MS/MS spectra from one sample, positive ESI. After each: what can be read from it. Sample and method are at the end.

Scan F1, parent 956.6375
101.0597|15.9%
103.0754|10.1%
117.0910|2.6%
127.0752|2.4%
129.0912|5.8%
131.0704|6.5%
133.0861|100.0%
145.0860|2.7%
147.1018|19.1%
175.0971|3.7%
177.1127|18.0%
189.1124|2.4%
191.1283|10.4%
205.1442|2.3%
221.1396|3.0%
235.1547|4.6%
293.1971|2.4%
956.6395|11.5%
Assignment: By mass alone: 147.1018 C7H15O3+, 131.0704 C6H11O3+, 129.0912 C7H13O2+, 103.0754 C5H11O2+, 101.0597 C5H9O2+. Eluted at 420 s.

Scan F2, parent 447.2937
73.0281|13.4% C3H5O2+
73.0645|0.8%
80.0541|2.1%
87.0437|6.3% C4H7O2+
89.0594|30.3% C4H9O2+
90.0627|1.6%
101.0594|1.3% C5H9O2+
102.0672|1.9%
103.0751|0.8%
131.0702|0.9%
133.0857|13.1%
134.0891|1.2%
177.1121|3.2% C8H17O4+
447.2934|100.0% precursor
Assignment: [M+Na]+ of C21H44O8; best candidate, uncertain: PPG (7), CC(O)COC(C)COC(C)COC(C)COC(C)COC(C)COC(C)CO. Class: Organooxygen compounds. This ion alone may not settle the call. Confidence 0.64. Eluted at 421 s.

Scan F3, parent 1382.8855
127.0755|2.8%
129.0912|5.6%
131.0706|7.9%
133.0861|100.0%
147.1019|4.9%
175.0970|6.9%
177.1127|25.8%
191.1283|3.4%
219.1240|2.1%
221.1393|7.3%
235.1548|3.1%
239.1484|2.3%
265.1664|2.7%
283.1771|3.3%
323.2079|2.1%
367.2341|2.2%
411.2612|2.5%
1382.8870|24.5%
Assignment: By mass alone: 131.0706 C6H11O3+, 129.0912 C7H13O2+. Eluted at 421 s.

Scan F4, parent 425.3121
73.0285|2.6%
75.0440|2.0%
87.0441|4.5% C4H7O2+
89.0597|13.7% C4H9O2+
97.0649|5.9% C6H9O+
99.0806|6.3% C6H11O+
101.0962|3.6%
115.0755|14.6% C6H11O2+
117.0911|100.0% C6H13O2+
133.0863|4.9%
175.1335|23.7% C9H19O3+
233.1759|6.6%
251.1865|4.5%
Assignment: [M+H]+ of C21H44O8; best candidate, uncertain: PPG (7), CC(O)COC(C)COC(C)COC(C)COC(C)COC(C)COC(C)CO. Class: Organooxygen compounds. Confidence 0.68. Eluted at 421 s.
Candidates for C21H44O8 [M+H]+, with the chance of each: PPG (7), CC(O)COC(C)COC(C)COC(C)COC(C)COC(C)COC(C)CO, p=68%; CC(O)COCC(C)OCC(C)OCC(C)OCC(C)OCC(C)OCC(C)O, p=7%; OCCCOCCCOCCCOCCCOCCCOCCCOCCCO, p=6%; not listed, p=19%

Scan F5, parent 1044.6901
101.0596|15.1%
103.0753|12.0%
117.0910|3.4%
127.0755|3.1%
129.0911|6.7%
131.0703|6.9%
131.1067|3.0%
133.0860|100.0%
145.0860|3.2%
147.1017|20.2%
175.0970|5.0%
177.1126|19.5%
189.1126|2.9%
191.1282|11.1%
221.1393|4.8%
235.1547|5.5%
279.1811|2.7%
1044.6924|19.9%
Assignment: By mass alone: 147.1017 C7H15O3+, 131.0703 C6H11O3+, 129.0911 C7H13O2+, 103.0753 C5H11O2+, 101.0596 C5H9O2+. Eluted at 422 s.

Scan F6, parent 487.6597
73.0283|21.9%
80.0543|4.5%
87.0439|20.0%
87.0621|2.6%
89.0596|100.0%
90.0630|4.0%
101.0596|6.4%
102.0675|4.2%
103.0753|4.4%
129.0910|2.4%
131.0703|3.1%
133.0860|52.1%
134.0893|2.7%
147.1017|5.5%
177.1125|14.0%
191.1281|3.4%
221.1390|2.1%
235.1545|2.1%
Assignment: By mass alone: 147.1017 C7H15O3+, 101.0596 C5H9O2+, 89.0596 C4H9O2+, 87.0439 C4H7O2+, 73.0283 C3H5O2+. Eluted at 422 s.

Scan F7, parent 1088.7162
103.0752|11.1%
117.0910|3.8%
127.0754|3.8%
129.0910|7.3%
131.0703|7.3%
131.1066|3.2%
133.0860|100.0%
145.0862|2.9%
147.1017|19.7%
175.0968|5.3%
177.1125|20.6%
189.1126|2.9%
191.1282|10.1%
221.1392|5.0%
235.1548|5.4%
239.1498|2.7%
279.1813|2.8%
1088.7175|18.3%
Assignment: By mass alone: 147.1017 C7H15O3+, 131.0703 C6H11O3+, 129.0910 C7H13O2+, 103.0752 C5H11O2+. Eluted at 423 s.

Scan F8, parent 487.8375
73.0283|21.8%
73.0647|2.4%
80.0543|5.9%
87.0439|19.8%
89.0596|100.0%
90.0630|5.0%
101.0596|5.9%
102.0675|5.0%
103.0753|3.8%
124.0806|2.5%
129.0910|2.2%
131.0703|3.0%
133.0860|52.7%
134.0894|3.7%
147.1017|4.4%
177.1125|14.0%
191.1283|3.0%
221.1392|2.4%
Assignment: By mass alone: 101.0596 C5H9O2+, 89.0596 C4H9O2+, 87.0439 C4H7O2+, 73.0283 C3H5O2+. Eluted at 424 s.

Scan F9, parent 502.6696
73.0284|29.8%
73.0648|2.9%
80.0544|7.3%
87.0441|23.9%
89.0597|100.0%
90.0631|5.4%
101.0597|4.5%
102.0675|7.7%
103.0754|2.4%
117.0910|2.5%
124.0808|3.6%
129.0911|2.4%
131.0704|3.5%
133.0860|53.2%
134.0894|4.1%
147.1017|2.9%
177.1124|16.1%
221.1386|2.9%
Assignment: By mass alone: 89.0597 C4H9O2+, 87.0441 C4H7O2+, 73.0284 C3H5O2+. Eluted at 424 s.

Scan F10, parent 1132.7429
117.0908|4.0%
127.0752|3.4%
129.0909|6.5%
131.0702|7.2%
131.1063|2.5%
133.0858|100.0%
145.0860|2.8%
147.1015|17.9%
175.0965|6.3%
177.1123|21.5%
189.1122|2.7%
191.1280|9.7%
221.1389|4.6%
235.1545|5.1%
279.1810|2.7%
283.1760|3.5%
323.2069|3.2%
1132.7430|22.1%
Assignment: By mass alone: 147.1015 C7H15O3+, 131.0702 C6H11O3+, 129.0909 C7H13O2+. Eluted at 425 s.

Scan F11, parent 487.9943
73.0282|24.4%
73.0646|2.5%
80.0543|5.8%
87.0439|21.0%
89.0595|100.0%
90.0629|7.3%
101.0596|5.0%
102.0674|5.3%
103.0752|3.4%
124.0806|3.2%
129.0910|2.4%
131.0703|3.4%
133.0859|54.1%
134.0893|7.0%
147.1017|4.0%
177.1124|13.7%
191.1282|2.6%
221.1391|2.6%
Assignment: By mass alone: 101.0596 C5H9O2+, 89.0595 C4H9O2+, 87.0439 C4H7O2+, 73.0282 C3H5O2+. Eluted at 425 s.

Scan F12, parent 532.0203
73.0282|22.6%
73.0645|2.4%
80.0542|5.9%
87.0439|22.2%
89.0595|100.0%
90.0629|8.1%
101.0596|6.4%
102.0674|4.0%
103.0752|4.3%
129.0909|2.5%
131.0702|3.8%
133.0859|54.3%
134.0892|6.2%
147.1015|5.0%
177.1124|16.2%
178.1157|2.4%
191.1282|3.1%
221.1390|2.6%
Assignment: By mass alone: 101.0596 C5H9O2+, 89.0595 C4H9O2+, 87.0439 C4H7O2+, 73.0282 C3H5O2+. Eluted at 426 s.

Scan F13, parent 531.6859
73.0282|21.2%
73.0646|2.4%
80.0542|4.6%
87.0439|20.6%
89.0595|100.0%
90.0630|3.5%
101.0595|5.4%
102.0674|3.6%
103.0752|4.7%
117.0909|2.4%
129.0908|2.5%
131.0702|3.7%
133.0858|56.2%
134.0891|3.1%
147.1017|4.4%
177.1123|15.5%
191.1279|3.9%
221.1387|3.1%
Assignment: By mass alone: 101.0595 C5H9O2+, 89.0595 C4H9O2+, 87.0439 C4H7O2+, 73.0282 C3H5O2+. Eluted at 427 s.

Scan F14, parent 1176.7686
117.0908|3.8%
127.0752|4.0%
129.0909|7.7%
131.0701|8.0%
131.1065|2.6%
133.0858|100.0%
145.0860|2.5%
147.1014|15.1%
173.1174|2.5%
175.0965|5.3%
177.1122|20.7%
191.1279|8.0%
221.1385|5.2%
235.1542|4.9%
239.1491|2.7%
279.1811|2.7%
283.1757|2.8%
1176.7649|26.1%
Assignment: By mass alone: 147.1014 C7H15O3+, 131.0701 C6H11O3+, 129.0909 C7H13O2+. Eluted at 427 s.

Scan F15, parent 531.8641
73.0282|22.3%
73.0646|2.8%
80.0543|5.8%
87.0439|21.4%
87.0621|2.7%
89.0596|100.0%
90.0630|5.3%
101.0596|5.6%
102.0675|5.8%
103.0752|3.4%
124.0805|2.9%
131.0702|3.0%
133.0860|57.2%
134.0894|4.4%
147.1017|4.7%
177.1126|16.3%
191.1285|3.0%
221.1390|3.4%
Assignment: By mass alone: 101.0596 C5H9O2+, 89.0596 C4H9O2+, 87.0439 C4H7O2+, 73.0282 C3H5O2+. Eluted at 428 s.

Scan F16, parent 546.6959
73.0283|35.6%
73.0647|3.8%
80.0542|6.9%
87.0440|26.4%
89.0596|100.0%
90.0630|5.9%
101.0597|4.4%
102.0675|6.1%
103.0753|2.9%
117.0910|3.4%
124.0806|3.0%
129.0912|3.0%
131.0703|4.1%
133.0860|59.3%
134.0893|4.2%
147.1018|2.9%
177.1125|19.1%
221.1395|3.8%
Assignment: By mass alone: 89.0596 C4H9O2+, 87.0440 C4H7O2+, 73.0283 C3H5O2+. Eluted at 428 s.

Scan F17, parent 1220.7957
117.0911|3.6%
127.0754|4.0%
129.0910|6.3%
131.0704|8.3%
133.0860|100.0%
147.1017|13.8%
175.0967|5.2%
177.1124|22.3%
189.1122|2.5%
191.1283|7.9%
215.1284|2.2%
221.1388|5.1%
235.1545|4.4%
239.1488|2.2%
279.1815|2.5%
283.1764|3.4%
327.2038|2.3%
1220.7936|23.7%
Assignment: By mass alone: 147.1017 C7H15O3+, 131.0704 C6H11O3+, 129.0910 C7H13O2+. Eluted at 429 s.

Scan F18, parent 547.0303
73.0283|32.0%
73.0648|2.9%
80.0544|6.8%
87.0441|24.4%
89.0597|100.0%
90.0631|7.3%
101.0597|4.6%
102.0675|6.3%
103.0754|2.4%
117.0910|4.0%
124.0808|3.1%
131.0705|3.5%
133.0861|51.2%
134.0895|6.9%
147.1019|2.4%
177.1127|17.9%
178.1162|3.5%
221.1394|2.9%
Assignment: By mass alone: 89.0597 C4H9O2+, 87.0441 C4H7O2+, 73.0283 C3H5O2+. Eluted at 429 s.

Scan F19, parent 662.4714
80.0544|2.7%
87.0440|25.2% C4H7O2+
89.0597|100.0% C4H9O2+
101.0597|21.3% C5H9O2+
103.0389|2.8%
103.0754|31.5% C5H11O2+
115.0755|3.6%
117.0546|3.2%
117.0911|4.9% C6H13O2+
129.0911|2.9%
131.0704|4.0% C6H11O3+
133.0861|37.4%
147.1018|24.7% C7H15O3+
161.1176|6.1% C8H17O3+
177.1127|6.1% C8H17O4+
189.0664|5.2%
191.1284|4.9% C9H19O4+
205.1441|6.9% C10H21O4+
Assignment: Likely formula C31H64O13 ([M+NH4]+, ion C31H68NO13+). Class: Organooxygen compounds. Confidence 0.81. Eluted at 429 s.

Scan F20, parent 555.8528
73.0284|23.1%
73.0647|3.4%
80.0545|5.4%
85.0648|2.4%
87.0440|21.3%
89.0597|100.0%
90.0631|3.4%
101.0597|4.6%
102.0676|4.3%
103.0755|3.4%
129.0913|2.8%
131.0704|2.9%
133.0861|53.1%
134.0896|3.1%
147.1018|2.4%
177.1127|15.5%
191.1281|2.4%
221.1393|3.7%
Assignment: By mass alone: 89.0597 C4H9O2+, 87.0440 C4H7O2+, 73.0284 C3H5O2+. Eluted at 430 s.

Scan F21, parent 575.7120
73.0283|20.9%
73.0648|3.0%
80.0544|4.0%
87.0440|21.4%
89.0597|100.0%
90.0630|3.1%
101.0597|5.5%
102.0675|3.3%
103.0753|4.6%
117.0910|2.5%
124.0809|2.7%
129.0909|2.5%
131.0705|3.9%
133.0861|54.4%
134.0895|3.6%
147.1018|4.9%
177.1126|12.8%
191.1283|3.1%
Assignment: By mass alone: 101.0597 C5H9O2+, 89.0597 C4H9O2+, 87.0440 C4H7O2+, 73.0283 C3H5O2+. Eluted at 430 s.

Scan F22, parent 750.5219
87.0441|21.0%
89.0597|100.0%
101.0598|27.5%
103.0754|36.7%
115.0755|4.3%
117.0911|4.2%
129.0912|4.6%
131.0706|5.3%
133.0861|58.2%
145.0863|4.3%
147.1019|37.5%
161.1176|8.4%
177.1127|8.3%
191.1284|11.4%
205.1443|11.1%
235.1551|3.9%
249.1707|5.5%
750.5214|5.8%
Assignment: By mass alone: 161.1176 C8H17O3+, 147.1019 C7H15O3+, 131.0706 C6H11O3+, 103.0754 C5H11O2+, 101.0598 C5H9O2+, 89.0597 C4H9O2+, 87.0441 C4H7O2+. Eluted at 431 s.

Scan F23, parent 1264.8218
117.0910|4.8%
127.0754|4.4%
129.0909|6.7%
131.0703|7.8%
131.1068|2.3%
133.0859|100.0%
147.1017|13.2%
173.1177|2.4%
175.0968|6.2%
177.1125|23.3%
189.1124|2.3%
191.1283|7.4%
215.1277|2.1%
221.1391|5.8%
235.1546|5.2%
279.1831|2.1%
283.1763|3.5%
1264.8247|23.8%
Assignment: By mass alone: 147.1017 C7H15O3+, 131.0703 C6H11O3+, 129.0909 C7H13O2+. Eluted at 431 s.

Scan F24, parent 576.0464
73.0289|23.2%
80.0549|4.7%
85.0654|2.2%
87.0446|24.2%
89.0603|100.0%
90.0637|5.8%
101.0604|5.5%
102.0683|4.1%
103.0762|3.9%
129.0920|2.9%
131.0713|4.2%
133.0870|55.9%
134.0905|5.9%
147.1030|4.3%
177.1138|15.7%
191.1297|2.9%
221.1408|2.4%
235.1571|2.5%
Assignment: By mass alone: 89.0603 C4H9O2+, 87.0446 C4H7O2+, 73.0289 C3H5O2+. Eluted at 431 s.

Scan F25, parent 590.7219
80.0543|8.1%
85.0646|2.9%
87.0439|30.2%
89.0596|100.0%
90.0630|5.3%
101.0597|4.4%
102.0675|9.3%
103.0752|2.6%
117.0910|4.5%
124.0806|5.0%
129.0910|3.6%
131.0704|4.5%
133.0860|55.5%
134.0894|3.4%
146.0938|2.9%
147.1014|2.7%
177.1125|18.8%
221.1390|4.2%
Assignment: By mass alone: 89.0596 C4H9O2+, 87.0439 C4H7O2+. Eluted at 432 s.

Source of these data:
Source: Escherichia coli
Acquired on: Orbitrap ID-X
Extract: XAD resin
Method: Orbitrap ID-X LC-MS/MS
Medium: M20
Title: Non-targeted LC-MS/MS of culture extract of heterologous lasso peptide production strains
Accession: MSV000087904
